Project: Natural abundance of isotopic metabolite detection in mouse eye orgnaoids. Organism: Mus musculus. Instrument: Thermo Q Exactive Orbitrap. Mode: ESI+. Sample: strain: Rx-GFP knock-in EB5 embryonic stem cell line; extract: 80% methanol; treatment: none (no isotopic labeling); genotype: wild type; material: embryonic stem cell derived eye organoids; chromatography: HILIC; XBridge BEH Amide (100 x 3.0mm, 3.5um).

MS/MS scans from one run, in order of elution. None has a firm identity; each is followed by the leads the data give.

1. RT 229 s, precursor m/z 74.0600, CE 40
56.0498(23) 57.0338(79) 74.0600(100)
The ion is C3H8NO+. Possibly formed in the source. Estimated probability 1.00.
Assigned peaks: 56.0498 C3H6N+ (H2O lost); 57.0338 C3H5O+ (NH3 lost); 74.0600 C3H8NO+ (precursor)

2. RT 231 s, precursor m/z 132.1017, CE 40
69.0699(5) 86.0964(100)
Ion C6H14NO2+, likely [M+H]+ of C6H13NO2; structure open. Class: Carboxylic acids and derivatives. Estimated probability 0.77.
Chance of each structure for C6H13NO2 [M+H]+: Leucine, CC(C)CC(N)C(=O)O, p=34%; Isoleucine, CCC(C)C(N)C(=O)O, p=8%; not listed, p=58%
Assigned peaks: 69.0699 C5H9+ (CH5NO2 lost); 86.0964 C5H12N+ (CH2O2 lost)

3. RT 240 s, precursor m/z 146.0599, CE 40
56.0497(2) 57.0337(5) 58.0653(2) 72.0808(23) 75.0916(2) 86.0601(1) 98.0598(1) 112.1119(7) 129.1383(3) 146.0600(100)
Tentative composition C9H8NO+.

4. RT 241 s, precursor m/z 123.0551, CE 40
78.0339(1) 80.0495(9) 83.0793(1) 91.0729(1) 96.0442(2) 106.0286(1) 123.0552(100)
[M+H]+ of C6H6N2O; probably Nicotinamide, NC(=O)c1cccnc1 or a near isomer. Estimated probability 0.72.
Chance of each structure for C6H6N2O [M+H]+: Nicotinamide, NC(=O)c1cccnc1, p=44%; not listed, p=56%
Assigned peaks: 78.0339 C5H4N+ (CH3NO lost); 80.0495 C5H6N+ (HNCO lost); 96.0442 C5H6NO+ (HCN lost); 106.0286 C6H4NO+ (NH3 lost); 123.0552 C6H7N2O+ (precursor)

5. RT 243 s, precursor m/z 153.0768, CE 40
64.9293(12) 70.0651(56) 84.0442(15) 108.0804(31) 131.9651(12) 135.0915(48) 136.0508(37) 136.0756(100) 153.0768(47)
Neutral losses: NH3 to 136.0508. Fragments with one fitting formula: 136.0756 C8H10NO+, 108.0804 C7H10N+, 84.0442 C4H6NO+, 70.0651 C4H8N+. Formula: undetermined. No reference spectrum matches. The spectrum may be mixed.

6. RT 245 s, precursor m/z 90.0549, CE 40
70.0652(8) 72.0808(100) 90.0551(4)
The ion is C3H8NO2+. Much of the strong signal is not assigned to this ion.

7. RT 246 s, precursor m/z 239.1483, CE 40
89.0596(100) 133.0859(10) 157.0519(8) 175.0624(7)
[M+H]+ of C10H22O6; a weak lead is pentaethylene glycol, OCCOCCOCCOCCOCCO or something close to it. Estimated probability 0.51.
Chance of each structure for C10H22O6 [M+H]+: pentaethylene glycol, OCCOCCOCCOCCOCCO, p=46%; not listed, p=54%
Assigned peaks: 89.0596 C4H9O2+; 133.0859 C6H13O3+

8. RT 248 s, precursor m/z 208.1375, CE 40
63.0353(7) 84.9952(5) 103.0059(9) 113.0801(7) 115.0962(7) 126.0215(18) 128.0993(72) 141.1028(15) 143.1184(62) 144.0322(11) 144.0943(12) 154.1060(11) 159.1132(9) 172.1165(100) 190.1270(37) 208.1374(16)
Neutral losses: H2O to 190.1270, 2 H2O to 172.1165, 3 H2O to 154.1060. Formula: undetermined. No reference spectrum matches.
